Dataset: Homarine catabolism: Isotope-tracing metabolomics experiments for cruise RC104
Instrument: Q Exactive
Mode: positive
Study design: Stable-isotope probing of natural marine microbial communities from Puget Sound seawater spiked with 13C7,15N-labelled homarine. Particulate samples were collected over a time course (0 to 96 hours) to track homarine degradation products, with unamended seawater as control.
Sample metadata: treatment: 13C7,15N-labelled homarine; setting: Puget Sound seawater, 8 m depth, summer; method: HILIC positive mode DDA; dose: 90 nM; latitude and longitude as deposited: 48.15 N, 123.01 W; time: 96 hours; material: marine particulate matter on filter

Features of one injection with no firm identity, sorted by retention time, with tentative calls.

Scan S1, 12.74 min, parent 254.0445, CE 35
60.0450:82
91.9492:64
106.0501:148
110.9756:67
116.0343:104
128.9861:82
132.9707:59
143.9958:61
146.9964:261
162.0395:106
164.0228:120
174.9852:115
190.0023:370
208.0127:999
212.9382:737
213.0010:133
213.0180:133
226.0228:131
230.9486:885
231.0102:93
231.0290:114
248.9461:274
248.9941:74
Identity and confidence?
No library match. No formula scored well. Small ions: 116.0343 C4H6NO3+, 106.0501 C3H8NO3+, 60.0450 C2H6NO+.

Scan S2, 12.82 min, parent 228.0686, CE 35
53.0393:46 C4H5+
55.0550:29
57.0706:45 C4H9+
67.0549:107 C5H7+
68.9234:24
69.0705:76 C5H9+
70.0658:29
71.0498:149 C4H7O+
81.0704:131 C6H9+
83.0861:130 C6H11+
95.0495:253 C6H7O+
95.0859:299 C7H11+
97.1017:75 C7H13+
105.0451:110
109.1013:169 C8H13+
111.0807:41 C7H11O+
117.9799:97
123.1169:28
125.0057:43 C6H5OS+
133.1012:81 C10H13+ (loss of HNO3S)
141.0004:999 C6H5O2S+ (loss of C4H9NO)
145.9748:39
151.1483:32
158.0269:90 C6H8NO2S+ (loss of C4H6O)
163.9851:194
170.0269:744 C7H8NO2S+ (loss of C3H6O)
172.0427:41 C7H10NO2S+ (loss of C3H4O)
175.1479:199
177.9647:38
179.0231:29
187.0010:92
193.1590:113
208.1694:28
211.1695:59
228.0690:35 C10H14NO3S+ (precursor)
What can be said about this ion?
Likely formula C10H13NO3S ([M+H]+, ion C10H14NO3S+). Class: Benzene and substituted derivatives. The spectrum may be mixed.
Structure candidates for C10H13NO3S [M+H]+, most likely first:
N-(3-oxobutyl)benzenesulfonamide, CC(=O)CCNS(=O)(=O)c1ccccc1 0.16
none of these 0.84

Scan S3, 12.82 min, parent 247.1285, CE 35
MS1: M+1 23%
57.9441:28
70.0657:49 C4H8N+
73.0290:38
84.0813:999 C5H10N+
98.9846:105
101.0236:166 C4H5O3+
129.1022:325 C6H13N2O+
130.0862:313 C6H12NO2+
147.1127:191 C6H15N2O2+
173.0210:58
185.1402:27
193.0965:48
211.1078:231 C10H15N2O3+ (loss of 2 H2O)
214.9639:31
223.9661:68
224.9447:32
247.1288:896 C10H19N2O5+ (precursor)
Identity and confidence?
Tentatively 6-amino-2-(3-carboxypropanoylamino)hexanoic acid, NCCCCC(NC(=O)CCC(=O)O)C(=O)O (C10H18N2O5, [M+H]+). Class: Carboxylic acids and derivatives.
Structure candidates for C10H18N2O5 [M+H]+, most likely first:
6-amino-2-(3-carboxypropanoylamino)hexanoic acid, NCCCCC(NC(=O)CCC(=O)O)C(=O)O 0.70
none of these 0.30
